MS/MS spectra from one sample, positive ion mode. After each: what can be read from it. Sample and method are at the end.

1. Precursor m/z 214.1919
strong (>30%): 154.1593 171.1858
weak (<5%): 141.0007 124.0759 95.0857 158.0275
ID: Ion formula probably C11H24N3O+. Estimated probability 0.64. tR 157 s.
Peaks:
- 171.1858 C10H23N2+ (HNCO lost)
- 154.1593 C10H20N+ (CH4N2O lost)

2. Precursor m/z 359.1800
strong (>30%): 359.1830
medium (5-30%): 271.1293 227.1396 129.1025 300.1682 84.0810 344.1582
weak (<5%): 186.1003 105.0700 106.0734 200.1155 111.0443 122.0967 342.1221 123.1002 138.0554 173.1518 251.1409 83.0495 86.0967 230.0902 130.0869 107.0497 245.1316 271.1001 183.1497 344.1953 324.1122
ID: By mass alone: 138.0554 C7H8NO2+, 130.0869 C6H12NO2+, 129.1025 C6H13N2O+, 122.0967 C8H12N+, 111.0443 C6H7O2+, 105.0700 C8H9+, 86.0967 C5H12N+, 84.0810 C5H10N+, 83.0495 C5H7O+. tR 127 s.

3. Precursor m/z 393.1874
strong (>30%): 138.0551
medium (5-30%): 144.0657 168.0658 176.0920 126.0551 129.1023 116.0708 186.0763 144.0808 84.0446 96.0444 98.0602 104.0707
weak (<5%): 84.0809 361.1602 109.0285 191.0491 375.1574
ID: C16H29N2O9+; most likely C16H28N2O9 as [M+H]+. No structure assigned. Estimated probability 0.82. tR 180 s.
Peaks:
- 186.0763 C8H12NO4+
- 176.0920 C7H14NO4+
- 168.0658 C8H10NO3+
- 144.0808 C10H10N+
- 144.0657 C6H10NO3+
- 138.0551 C7H8NO2+
- 129.1023 C6H13N2O+
- 126.0551 C6H8NO2+
- 116.0708 C5H10NO2+
- 104.0707 C4H10NO2+
- 98.0602 C5H8NO+
- 96.0444 C5H6NO+
- 84.0809 C5H10N+
- 84.0446 C4H6NO+

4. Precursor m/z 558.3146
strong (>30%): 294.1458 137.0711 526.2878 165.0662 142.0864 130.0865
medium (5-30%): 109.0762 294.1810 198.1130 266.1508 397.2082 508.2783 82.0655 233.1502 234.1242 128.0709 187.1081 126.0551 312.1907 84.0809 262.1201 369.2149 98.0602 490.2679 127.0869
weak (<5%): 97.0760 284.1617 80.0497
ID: Losses from the precursor: CH4O to 526.2878. By mass alone: 142.0864 C7H12NO2+, 137.0711 C7H9N2O+, 130.0865 C6H12NO2+, 128.0709 C6H10NO2+, 127.0869 C6H11N2O+, 126.0551 C6H8NO2+, 109.0762 C6H9N2+, 98.0602 C5H8NO+, 84.0809 C5H10N+, 82.0655 C5H8N+. Ranked ion formulas (unconfirmed): C25H44N5O9+, score 0.10. tR 167 s.

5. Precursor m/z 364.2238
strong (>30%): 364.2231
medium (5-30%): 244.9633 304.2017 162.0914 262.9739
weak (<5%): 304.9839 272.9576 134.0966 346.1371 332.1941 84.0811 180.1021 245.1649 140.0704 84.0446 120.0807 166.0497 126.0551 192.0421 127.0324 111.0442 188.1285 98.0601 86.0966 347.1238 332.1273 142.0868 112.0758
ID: Losses from the precursor: C2H4O2 to 304.2017. By mass alone: 166.0497 C8H8NO3+, 142.0868 C7H12NO2+, 140.0704 C7H10NO2+, 134.0966 C9H12N+, 126.0551 C6H8NO2+, 120.0807 C8H10N+, 112.0758 C6H10NO+, 111.0442 C6H7O2+, 98.0601 C5H8NO+, 86.0966 C5H12N+, 84.0811 C5H10N+, 84.0446 C4H6NO+. tR 160 s.

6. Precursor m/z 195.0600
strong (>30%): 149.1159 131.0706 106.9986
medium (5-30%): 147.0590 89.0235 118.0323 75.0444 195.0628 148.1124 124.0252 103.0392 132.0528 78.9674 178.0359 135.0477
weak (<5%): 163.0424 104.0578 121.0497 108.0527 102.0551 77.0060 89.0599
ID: By mass alone: 89.0235 C3H5O3+. tR 127 s.

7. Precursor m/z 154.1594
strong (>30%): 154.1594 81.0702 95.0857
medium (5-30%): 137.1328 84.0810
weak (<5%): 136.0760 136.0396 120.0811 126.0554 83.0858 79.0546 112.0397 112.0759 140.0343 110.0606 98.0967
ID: C10H20N+; most likely C10H19N as [M+H]+. No structure assigned. Estimated probability 0.74. tR 151 s.
Peaks:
- 154.1594 precursor
- 137.1328 C10H17+ (NH3 lost)
- 95.0857 C7H11+ (C3H9N lost)
- 84.0810 C5H10N+ (C5H10 lost)
- 83.0858 C6H11+ (C4H9N lost)
- 81.0702 C6H9+ (C4H11N lost)
- 79.0546 C6H7+ (C4H13N lost)

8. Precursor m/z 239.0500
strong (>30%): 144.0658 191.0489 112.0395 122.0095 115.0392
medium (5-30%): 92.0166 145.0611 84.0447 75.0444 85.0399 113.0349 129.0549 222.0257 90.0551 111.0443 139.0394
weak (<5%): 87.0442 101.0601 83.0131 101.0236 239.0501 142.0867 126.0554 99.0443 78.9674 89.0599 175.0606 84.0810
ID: By mass alone: 139.0394 C7H7O3+, 113.0349 C4H5N2O2+, 112.0395 C5H6NO2+, 111.0443 C6H7O2+, 85.0399 C3H5N2O+, 84.0447 C4H6NO+. tR 105 s.

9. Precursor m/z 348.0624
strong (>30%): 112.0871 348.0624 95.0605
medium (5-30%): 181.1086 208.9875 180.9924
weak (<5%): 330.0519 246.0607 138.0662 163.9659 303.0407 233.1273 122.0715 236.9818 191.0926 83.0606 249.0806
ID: By mass alone: 112.0871 C5H10N3+, 95.0605 C5H7N2+. Ranked ion formulas (unconfirmed): C10H16N5O5P2+, score 0.21. tR 59 s.

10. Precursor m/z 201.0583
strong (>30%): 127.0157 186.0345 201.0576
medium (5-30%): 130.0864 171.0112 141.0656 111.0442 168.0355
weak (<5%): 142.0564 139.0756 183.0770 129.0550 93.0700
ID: Ion formula probably C9H13O3S+. This scan alone may not settle the call. tR 71 s.

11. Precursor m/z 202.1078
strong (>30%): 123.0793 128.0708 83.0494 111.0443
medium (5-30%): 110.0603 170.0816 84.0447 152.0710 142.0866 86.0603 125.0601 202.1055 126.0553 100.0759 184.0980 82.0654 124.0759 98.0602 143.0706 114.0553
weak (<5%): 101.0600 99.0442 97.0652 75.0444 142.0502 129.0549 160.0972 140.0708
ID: The ion is C9H16NO4+. Estimated probability 1.00. tR 140 s.
Peaks:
- 202.1055 precursor
- 184.0980 C9H14NO3+ (H2O lost)
- 170.0816 C8H12NO3+ (CH4O lost)
- 152.0710 C8H10NO2+ (CH6O2 lost)
- 143.0706 C7H11O3+ (C2H5NO lost)
- 142.0866 C7H12NO2+ (C2H4O2 lost)
- 128.0708 C6H10NO2+ (C3H6O2 lost)
- 126.0553 C6H8NO2+ (C3H8O2 lost)
- 125.0601 C7H9O2+ (C2H7NO2 lost)
- 124.0759 C7H10NO+ (C2H6O3 lost)
- 114.0553 C5H8NO2+ (C4H8O2 lost)
- 111.0443 C6H7O2+ (C3H9NO2 lost)
- 110.0603 C6H8NO+ (C3H8O3 lost)
- 101.0600 C5H9O2+
- 100.0759 C5H10NO+
- 99.0442 C5H7O2+
- 98.0602 C5H8NO+
- 86.0603 C4H8NO+
- 84.0447 C4H6NO+
- 83.0494 C5H7O+
- 82.0654 C5H8N+

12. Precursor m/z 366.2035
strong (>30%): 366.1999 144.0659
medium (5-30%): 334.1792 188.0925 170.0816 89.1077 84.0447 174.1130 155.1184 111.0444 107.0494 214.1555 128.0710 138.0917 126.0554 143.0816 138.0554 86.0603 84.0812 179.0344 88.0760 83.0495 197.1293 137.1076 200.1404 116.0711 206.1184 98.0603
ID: By mass alone: 174.1130 C8H16NO3+, 170.0816 C8H12NO3+, 155.1184 C8H15N2O+, 144.0659 C6H10NO3+, 143.0816 C6H11N2O2+, 138.0917 C8H12NO+, 138.0554 C7H8NO2+, 137.1076 C8H13N2+, 128.0710 C6H10NO2+, 126.0554 C6H8NO2+, 116.0711 C5H10NO2+, 111.0444 C6H7O2+, 107.0494 C7H7O+, 98.0603 C5H8NO+, 89.1077 C4H13N2+, 88.0760 C4H10NO+, 86.0603 C4H8NO+, 84.0812 C5H10N+, 84.0447 C4H6NO+, 83.0495 C5H7O+. tR 152 s.

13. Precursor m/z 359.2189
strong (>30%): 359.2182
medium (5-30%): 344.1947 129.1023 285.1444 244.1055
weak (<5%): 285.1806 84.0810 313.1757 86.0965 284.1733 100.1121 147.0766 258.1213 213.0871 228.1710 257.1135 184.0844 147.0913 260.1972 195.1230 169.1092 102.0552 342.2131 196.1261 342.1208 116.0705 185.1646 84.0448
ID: By mass alone: 147.0766 C5H11N2O3+, 129.1023 C6H13N2O+, 116.0705 C5H10NO2+, 102.0552 C4H8NO2+, 100.1121 C6H14N+, 86.0965 C5H12N+, 84.0810 C5H10N+, 84.0448 C4H6NO+. Ranked ion formulas (unconfirmed): C17H31N2O6+, score 0.08. tR 160 s.

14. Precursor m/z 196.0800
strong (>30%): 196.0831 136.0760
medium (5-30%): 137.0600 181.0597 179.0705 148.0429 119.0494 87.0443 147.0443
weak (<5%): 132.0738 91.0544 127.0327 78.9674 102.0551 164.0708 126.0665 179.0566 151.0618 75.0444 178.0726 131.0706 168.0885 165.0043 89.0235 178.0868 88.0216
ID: By mass alone: 136.0760 C8H10NO+, 102.0551 C4H8NO2+, 91.0544 C7H7+, 87.0443 C4H7O2+. tR 114 s.

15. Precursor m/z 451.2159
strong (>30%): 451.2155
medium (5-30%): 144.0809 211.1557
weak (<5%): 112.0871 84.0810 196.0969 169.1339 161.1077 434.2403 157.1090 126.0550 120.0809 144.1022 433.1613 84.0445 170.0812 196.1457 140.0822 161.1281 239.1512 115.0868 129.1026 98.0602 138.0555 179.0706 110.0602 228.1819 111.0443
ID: By mass alone: 170.0812 C8H12NO3+, 169.1339 C9H17N2O+, 161.1077 C10H13N2+, 157.1090 C6H13N4O+, 144.1022 C7H14NO2+, 144.0809 C10H10N+, 140.0822 C6H10N3O+, 138.0555 C7H8NO2+, 129.1026 C6H13N2O+, 126.0550 C6H8NO2+, 120.0809 C8H10N+, 115.0868 C5H11N2O+, 112.0871 C5H10N3+, 110.0602 C6H8NO+, 98.0602 C5H8NO+, 84.0810 C5H10N+, 84.0445 C4H6NO+. tR 180 s.

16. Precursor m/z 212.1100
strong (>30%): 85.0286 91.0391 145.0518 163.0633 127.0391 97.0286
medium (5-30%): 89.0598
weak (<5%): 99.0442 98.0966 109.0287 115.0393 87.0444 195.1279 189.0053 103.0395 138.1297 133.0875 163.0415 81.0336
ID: Not annotated. tR 44 s.

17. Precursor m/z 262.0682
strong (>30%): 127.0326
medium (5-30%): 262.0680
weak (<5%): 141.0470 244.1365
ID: Ranked ion formulas (unconfirmed): C9H16N3O2S2+, score 0.58. tR 39 s.

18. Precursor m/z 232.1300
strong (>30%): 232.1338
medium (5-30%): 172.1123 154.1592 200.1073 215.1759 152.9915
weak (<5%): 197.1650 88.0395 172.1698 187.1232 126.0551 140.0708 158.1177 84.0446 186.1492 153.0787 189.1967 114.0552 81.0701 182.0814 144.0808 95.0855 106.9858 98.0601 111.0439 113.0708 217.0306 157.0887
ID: By mass alone: 158.1177 C8H16NO2+, 140.0708 C7H10NO2+, 126.0551 C6H8NO2+, 88.0395 C3H6NO2+, 84.0446 C4H6NO+. tR 187 s.

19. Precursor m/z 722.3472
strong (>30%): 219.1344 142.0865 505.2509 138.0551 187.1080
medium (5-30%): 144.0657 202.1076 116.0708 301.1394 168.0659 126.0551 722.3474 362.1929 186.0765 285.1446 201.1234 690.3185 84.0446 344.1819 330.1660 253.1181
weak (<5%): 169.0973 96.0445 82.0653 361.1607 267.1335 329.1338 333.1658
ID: Ranked ion formulas (unconfirmed): C33H53N3NaO13+, score 0.56. If right, neutral C33H53N3O13, [M+Na]+. Under C33H53N3NaO13+: assigned ions: 362.1929 C15H28N3O7+, 344.1819 C15H26N3O6+, 330.1660 C14H24N3O6+, 301.1394 C13H21N2O6+, 285.1446 C13H21N2O5+, 253.1181 C12H17N2O4+, 219.1344 C9H19N2O4+, 202.1076 C9H16NO4+, 201.1234 C9H17N2O3+, 187.1080 C8H15N2O3+, 186.0765 C8H12NO4+, 168.0659 C8H10NO3+, 144.0657 C6H10NO3+, 142.0865 C7H12NO2+, 138.0551 C7H8NO2+, 126.0551 C6H8NO2+, 116.0708 C5H10NO2+, 84.0446 C4H6NO+. tR 184 s.

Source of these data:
Source given for the study: environmental samples
Mass spectrometer: Q Exactive
Material: reef seawater dissolved organic matter (PPL extract)
Setting: coral reef, Moorea
Extract: solid-phase extraction (PPL)
Study: Environmental Metabolomics from coral reef DOM from Moorea
